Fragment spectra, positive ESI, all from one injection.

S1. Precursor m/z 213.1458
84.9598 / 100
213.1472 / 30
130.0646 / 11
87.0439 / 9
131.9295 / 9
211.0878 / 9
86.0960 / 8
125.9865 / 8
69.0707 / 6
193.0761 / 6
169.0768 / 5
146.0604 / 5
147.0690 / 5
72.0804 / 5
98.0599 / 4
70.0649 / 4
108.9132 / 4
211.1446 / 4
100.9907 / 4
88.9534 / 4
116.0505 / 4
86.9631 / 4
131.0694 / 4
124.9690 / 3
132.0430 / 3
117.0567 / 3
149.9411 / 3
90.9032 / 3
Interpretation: No annotation. tR 14.7 min.

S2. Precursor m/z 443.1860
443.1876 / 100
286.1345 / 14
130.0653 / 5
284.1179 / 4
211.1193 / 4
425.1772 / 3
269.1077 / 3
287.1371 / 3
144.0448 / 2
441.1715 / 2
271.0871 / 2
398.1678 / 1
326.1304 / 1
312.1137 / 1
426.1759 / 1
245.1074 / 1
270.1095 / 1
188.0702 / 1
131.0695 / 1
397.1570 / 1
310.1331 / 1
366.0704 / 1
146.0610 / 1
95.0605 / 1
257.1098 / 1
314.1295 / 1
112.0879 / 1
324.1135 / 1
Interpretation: Precursor loses H2O to 425.1772. Low-mass fragments fit 130.0653 C9H8N+, 95.0605 C5H7N2+. Possible markers: 130.0653 (indole methylene). tR 15.0 min.

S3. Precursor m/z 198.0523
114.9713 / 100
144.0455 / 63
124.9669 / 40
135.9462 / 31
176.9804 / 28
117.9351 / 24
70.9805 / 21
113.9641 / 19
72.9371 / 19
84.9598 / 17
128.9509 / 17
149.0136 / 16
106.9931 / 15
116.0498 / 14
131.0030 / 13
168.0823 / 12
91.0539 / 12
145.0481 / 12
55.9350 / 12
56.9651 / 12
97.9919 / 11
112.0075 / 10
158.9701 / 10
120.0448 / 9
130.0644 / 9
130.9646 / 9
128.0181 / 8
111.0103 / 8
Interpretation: Ion formula C10H9NNaO2+; adduct and structure open. Another ion of the same compound would help confirm this. Some main peaks are unassigned, so the spectrum may be mixed. tR 15.2 min.

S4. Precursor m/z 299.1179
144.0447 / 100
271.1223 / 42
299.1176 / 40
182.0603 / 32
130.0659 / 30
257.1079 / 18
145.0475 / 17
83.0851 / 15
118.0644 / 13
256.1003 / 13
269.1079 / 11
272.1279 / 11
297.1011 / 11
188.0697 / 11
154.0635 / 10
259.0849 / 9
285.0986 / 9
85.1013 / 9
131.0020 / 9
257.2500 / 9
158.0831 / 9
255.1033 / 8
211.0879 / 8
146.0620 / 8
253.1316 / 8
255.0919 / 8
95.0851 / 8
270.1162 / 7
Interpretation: Tentative composition C20H15N2O+. Estimated probability 0.58. tR 14.7 min.
Peaks: 118.0644 C8H8N+ (loss of C12H7NO); 130.0659 C9H8N+ (loss of C11H7NO); 144.0447 C9H6NO+ (loss of C11H9N); 182.0603 C12H8NO+ (loss of C8H7N); 211.0879 C13H11N2O+ (loss of C7H4); 255.0919 C18H11N2+ (loss of C2H4O); 256.1003 C18H12N2+•; 257.1079 C18H13N2+ (loss of C2H2O); 269.1079 C19H13N2+ (loss of CH2O); 299.1176 C20H15N2O+ (precursor)

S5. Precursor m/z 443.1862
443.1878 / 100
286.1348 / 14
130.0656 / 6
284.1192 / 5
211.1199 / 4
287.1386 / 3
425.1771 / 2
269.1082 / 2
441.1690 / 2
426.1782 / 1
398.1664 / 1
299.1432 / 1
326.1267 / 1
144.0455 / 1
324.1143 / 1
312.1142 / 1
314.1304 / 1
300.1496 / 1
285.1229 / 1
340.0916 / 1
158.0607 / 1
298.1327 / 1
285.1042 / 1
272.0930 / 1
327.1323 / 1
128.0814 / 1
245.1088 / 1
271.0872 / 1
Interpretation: Precursor loses H2O to 425.1771. Low-mass fragments fit 130.0656 C9H8N+. Possible markers: 130.0656 (indole methylene). tR 14.9 min.

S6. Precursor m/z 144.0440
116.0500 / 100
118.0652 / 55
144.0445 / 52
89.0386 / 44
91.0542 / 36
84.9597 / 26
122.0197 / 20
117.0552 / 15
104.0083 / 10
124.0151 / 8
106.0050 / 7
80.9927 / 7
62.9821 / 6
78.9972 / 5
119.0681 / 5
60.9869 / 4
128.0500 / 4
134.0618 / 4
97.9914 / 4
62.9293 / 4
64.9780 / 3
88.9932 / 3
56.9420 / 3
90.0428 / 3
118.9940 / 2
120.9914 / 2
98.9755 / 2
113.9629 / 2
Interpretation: Ion formula C9H6NO+; adduct and structure open. tR 15.1 min.

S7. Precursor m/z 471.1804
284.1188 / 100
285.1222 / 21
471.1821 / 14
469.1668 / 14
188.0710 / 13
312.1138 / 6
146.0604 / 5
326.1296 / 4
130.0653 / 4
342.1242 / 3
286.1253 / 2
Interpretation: No annotation. tR 14.7 min.

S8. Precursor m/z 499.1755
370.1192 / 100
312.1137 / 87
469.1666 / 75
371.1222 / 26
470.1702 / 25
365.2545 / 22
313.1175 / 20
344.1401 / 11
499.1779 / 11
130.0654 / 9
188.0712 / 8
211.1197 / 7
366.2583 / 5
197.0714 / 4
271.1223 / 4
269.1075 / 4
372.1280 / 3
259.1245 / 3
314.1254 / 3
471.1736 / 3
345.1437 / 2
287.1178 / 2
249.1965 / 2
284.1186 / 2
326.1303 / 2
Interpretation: Precursor loses CH2O to 469.1666. Low-mass fragments fit 130.0654 C9H8N+. tR 14.6 min.

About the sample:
Organism or sample type: Pseudomonas putida
Acquired on: maXis
Preparation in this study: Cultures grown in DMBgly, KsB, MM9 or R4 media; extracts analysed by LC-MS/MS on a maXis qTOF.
Sample: medium: DMBgly; strain: BW11M1
Project: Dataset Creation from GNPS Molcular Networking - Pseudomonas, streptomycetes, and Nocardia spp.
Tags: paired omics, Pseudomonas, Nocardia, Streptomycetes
